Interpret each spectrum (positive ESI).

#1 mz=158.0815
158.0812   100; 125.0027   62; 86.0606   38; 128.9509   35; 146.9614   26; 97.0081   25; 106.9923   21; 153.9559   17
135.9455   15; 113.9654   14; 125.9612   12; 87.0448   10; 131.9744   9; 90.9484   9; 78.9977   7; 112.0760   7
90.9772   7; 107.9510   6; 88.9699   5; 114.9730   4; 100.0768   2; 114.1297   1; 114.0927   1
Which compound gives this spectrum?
Composition C7H12NO3+; not identified further. Another ion of the same compound would help confirm this. Much of the strong signal is not assigned to this ion. Observed at 3.5 min.

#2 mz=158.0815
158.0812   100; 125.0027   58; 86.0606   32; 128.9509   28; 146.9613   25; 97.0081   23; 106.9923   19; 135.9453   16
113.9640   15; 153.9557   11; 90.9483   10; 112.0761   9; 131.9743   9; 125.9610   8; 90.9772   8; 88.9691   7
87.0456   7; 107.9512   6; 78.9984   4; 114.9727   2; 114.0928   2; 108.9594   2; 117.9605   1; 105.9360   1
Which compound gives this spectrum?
Composition C7H12NO3+; not identified further. Another ion of the same compound would help confirm this. Much of the strong signal is not assigned to this ion. Observed at 3.6 min.

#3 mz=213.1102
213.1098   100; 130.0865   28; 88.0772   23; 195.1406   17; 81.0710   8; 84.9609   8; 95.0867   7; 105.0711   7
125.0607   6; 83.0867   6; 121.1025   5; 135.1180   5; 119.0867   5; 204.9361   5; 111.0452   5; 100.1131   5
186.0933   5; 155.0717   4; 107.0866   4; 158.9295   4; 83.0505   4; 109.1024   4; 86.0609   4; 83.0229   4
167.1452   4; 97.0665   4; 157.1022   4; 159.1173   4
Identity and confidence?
Best ion formula, uncertain: C9H18NaO4+. Another ion of the same compound would help confirm this. Observed at 3.5 min.

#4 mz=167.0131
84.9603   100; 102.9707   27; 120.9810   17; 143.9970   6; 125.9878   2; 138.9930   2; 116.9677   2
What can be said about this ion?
Reads as inorganic or metal-containing ion. Observed at 3.6 min.

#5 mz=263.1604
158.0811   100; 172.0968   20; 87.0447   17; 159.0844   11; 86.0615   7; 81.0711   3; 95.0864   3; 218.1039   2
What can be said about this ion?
Best ion formula, uncertain: C11H23N2O5+. Observed at 3.5 min.
Peak formulas, by exact mass: 87.0447 C4H7O2+; 158.0811 C7H12NO3+; 172.0968 C8H14NO3+ loss of C3H9NO2
Possible structures (probability): NCCOCCOCCNC(=O)CCCC(=O)O as [M+H]+ 0.06; 2-(butanoylamino)-5-ethoxy-5-oxopentanoic acid, CCCC(=O)NC(CCC(=O)OCC)C(=O)O as [M+NH4]+ 0.06; other 0.88

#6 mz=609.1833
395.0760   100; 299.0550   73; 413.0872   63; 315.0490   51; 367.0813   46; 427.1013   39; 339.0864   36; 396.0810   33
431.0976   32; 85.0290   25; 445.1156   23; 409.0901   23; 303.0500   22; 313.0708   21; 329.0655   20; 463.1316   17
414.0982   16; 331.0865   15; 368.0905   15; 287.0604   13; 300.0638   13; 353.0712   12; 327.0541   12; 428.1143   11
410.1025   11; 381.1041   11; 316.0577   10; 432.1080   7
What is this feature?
Composition C28H33O15+; not identified further. Likely class: Flavonoids. Observed at 3.5 min.
Peak formulas, by exact mass: 85.0290 C4H5O2+; 287.0604 C8H15O11+; 299.0550 C16H11O6+; 300.0638 C16H12O6+•; 303.0500 C15H11O7+; 313.0708 C17H13O6+; 316.0577 C16H12O7+•; 329.0655 C17H13O7+; 331.0865 C10H19O12+; 339.0864 C19H15O6+; 353.0712 C12H17O12+; 367.0813 C20H15O7+; 368.0905 C20H16O7+•; 381.1041 C14H21O12+; 410.1025 C22H18O8+•; 413.0872 C21H17O9+; 431.0976 C21H19O10+; 445.1156 C22H21O10+

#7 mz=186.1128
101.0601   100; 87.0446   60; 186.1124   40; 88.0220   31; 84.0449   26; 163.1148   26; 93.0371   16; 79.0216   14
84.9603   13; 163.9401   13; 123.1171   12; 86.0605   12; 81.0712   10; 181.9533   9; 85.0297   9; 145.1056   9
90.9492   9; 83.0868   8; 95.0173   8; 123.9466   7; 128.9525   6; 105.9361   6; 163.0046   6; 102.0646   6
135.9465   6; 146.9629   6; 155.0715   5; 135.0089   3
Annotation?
Best ion formula, uncertain: C9H16NO3+. Observed at 3.5 min.
Peak formulas, by exact mass: 84.0449 C4H6NO+; 86.0605 C4H8NO+; 87.0446 C4H7O2+ loss of C5H9NO; 101.0601 C5H9O2+ loss of C4H7NO; 155.0715 C8H11O3+ loss of CH5N; 186.1124 C9H16NO3+ (precursor)

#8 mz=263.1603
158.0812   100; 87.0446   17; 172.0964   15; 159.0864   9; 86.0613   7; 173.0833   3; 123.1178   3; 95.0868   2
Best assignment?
Best ion formula, uncertain: C11H23N2O5+. Observed at 3.4 min.
Peak formulas, by exact mass: 87.0446 C4H7O2+; 158.0812 C7H12NO3+; 172.0964 C8H14NO3+ loss of C3H9NO2
Possible structures (probability): NCCOCCOCCNC(=O)CCCC(=O)O as [M+H]+ 0.06; 2-(butanoylamino)-5-ethoxy-5-oxopentanoic acid, CCCC(=O)NC(CCC(=O)OCC)C(=O)O as [M+NH4]+ 0.06; other 0.88

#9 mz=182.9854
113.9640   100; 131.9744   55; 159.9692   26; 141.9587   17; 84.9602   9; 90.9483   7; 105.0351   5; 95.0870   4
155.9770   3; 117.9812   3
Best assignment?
Reads as inorganic or metal-containing ion. Observed at 3.6 min.

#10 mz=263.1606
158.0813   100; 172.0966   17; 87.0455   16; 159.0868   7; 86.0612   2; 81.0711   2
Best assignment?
Best ion formula, uncertain: C11H23N2O5+. Observed at 3.6 min.
Peak formulas, by exact mass: 158.0813 C7H12NO3+; 172.0966 C8H14NO3+ loss of C3H9NO2
Possible structures (probability): NCCOCCOCCNC(=O)CCCC(=O)O as [M+H]+ 0.06; 2-(butanoylamino)-5-ethoxy-5-oxopentanoic acid, CCCC(=O)NC(CCC(=O)OCC)C(=O)O as [M+NH4]+ 0.06; other 0.88

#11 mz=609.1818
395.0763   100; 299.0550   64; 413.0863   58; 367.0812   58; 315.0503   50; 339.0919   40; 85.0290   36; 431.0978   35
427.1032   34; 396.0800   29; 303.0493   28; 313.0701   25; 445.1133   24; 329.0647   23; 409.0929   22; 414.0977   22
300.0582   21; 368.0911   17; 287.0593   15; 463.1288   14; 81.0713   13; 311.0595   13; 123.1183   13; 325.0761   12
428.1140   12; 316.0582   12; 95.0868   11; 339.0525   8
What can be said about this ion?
Composition C28H33O15+; not identified further. Likely class: Flavonoids. Observed at 3.4 min.
Peak formulas, by exact mass: 85.0290 C4H5O2+; 299.0550 C16H11O6+; 303.0493 C15H11O7+; 313.0701 C17H13O6+; 315.0503 C16H11O7+; 316.0582 C16H12O7+•; 325.0761 C11H17O11+; 339.0919 C12H19O11+; 367.0812 C20H15O7+; 368.0911 C20H16O7+•; 413.0863 C21H17O9+; 427.1032 C22H19O9+; 431.0978 C21H19O10+; 445.1133 C22H21O10+

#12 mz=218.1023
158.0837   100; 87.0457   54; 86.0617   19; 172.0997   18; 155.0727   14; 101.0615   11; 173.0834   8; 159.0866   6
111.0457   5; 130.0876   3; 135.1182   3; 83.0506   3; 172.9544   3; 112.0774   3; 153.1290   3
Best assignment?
Best ion formula, uncertain: C9H16NO5+. The call may need more than this one scan. Much of the strong signal is not assigned to this ion. Observed at 3.6 min.

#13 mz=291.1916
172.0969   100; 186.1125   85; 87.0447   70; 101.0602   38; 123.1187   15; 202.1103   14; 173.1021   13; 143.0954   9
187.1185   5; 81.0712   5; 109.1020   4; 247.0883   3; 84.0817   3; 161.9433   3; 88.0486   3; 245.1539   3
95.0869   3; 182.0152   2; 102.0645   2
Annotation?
Tentative formulas, best first: C13H27N2O5+, score 0.62. Top candidate: [M+H]+ of C13H26N2O5. If C13H27N2O5+: assigned ions: 186.1125 C9H16NO3+, 172.0969 C8H14NO3+, 101.0602 C5H9O2+, 87.0447 C4H7O2+. Observed at 3.5 min.

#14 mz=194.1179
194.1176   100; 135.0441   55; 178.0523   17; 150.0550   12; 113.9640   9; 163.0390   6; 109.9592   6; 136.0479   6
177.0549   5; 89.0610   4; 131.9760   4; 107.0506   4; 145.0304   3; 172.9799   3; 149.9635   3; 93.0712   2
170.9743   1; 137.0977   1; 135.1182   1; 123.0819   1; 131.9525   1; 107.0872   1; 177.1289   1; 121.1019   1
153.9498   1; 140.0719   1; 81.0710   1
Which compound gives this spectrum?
Composition C11H16NO2+; not identified further. A better scan would help confirm this. Observed at 3.5 min.
Peak formulas, by exact mass: 135.0441 C8H7O2+ loss of C3H9N; 150.0550 C8H8NO2+ loss of C3H8; 194.1176 C11H16NO2+ (precursor)
Possible structures for C11H15NO2 [M+H]+ (probability): 3,4-Methylenedioxy-N-methylamphetamine (MDMA), CNC(C)Cc1ccc2c(c1)OCO2 0.23; 3-amino-6-propan-2-yl-2,3-dihydro-1-benzofuran-7-ol, CC(C)c1ccc2c(c1O)OCC2N 0.04; 1,3-Benzodioxolylbutanamine, CCC(N)Cc1ccc2c(c1)OCO2 0.04; other 0.69

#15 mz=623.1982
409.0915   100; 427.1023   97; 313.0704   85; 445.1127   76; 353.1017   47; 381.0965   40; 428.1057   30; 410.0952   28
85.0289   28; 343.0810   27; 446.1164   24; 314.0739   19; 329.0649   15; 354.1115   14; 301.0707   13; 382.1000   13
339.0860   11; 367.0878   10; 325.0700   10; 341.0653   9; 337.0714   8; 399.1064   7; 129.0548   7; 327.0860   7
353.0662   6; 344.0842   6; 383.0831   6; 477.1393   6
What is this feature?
C29H35O15+; most likely C29H34O15 as [M+H]+. No structure assigned. Observed at 3.5 min.
Peak formulas, by exact mass: 85.0289 C4H5O2+; 129.0548 C6H9O3+; 301.0707 C16H13O6+; 313.0704 C17H13O6+; 325.0700 C18H13O6+; 327.0860 C18H15O6+; 329.0649 C17H13O7+; 337.0714 C19H13O6+; 339.0860 C19H15O6+; 341.0653 C18H13O7+; 343.0810 C18H15O7+; 353.0662 C19H13O7+; 353.1017 C20H17O6+; 354.1115 C20H18O6+•; 367.0878 C13H19O12+; 381.0965 C21H17O7+; 383.0831 C13H19O13+; 427.1023 C22H19O9+; 445.1127 C22H21O10+; 477.1393 C23H25O11+

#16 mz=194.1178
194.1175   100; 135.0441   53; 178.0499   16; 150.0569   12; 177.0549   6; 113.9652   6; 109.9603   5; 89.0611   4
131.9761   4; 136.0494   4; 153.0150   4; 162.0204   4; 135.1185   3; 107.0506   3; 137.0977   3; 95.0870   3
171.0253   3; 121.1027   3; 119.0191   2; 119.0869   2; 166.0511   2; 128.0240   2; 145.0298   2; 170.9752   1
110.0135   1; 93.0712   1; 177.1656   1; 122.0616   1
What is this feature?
Composition C11H16NO2+; not identified further. A better scan would help confirm this. Observed at 3.6 min.
Peak formulas, by exact mass: 135.0441 C8H7O2+ loss of C3H9N; 194.1175 C11H16NO2+ (precursor)

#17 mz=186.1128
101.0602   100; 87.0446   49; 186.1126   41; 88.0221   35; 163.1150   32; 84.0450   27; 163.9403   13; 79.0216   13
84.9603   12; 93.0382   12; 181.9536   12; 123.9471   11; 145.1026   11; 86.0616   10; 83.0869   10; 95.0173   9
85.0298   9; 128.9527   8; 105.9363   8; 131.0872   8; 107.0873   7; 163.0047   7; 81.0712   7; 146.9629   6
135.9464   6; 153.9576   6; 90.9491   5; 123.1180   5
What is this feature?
Best ion formula, uncertain: C9H16NO3+. Observed at 3.4 min.
Peak formulas, by exact mass: 84.0450 C4H6NO+; 87.0446 C4H7O2+ loss of C5H9NO; 101.0602 C5H9O2+ loss of C4H7NO; 186.1126 C9H16NO3+ (precursor)

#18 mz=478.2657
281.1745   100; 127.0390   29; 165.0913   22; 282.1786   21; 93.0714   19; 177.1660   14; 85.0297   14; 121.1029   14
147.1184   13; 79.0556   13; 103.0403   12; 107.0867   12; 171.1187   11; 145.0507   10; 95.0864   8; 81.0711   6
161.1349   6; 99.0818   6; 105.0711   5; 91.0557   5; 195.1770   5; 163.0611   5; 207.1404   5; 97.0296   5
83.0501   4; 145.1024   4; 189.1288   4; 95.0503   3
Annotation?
C22H40NO10+; most likely C22H36O10 as [M+NH4]+. No structure assigned. A better scan would help confirm this. Observed at 3.4 min.
Peak formulas, by exact mass: 95.0864 C7H11+; 97.0296 C5H5O2+; 105.0711 C8H9+; 107.0867 C8H11+; 127.0390 C6H7O3+; 145.0507 C6H9O4+; 163.0611 C6H11O5+; 165.0913 C10H13O2+; 281.1745 C16H25O4+

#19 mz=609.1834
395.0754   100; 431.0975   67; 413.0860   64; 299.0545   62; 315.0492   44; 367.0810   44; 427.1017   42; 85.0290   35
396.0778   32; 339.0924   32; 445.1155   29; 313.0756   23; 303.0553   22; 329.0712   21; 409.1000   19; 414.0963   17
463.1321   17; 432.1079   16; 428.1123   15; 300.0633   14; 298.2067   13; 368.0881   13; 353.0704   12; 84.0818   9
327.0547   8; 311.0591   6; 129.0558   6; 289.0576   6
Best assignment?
Composition C28H33O15+; not identified further. Likely class: Flavonoids. Observed at 3.6 min.
Peak formulas, by exact mass: 85.0290 C4H5O2+; 129.0558 C6H9O3+; 299.0545 C16H11O6+; 300.0633 C16H12O6+•; 303.0553 C8H15O12+; 315.0492 C16H11O7+; 329.0712 C10H17O12+; 339.0924 C12H19O11+; 367.0810 C20H15O7+; 409.1000 C15H21O13+; 413.0860 C21H17O9+; 414.0963 C21H18O9+•; 427.1017 C22H19O9+; 428.1123 C22H20O9+•; 431.0975 C21H19O10+; 432.1079 C21H20O10+•; 445.1155 C22H21O10+

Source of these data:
Organism or sample type: Zea mays
Mass spectrometer: Q-Exactive
Health: infected
Method: Q-Exactive LC-MS/MS
Data set: 3D-Maize I
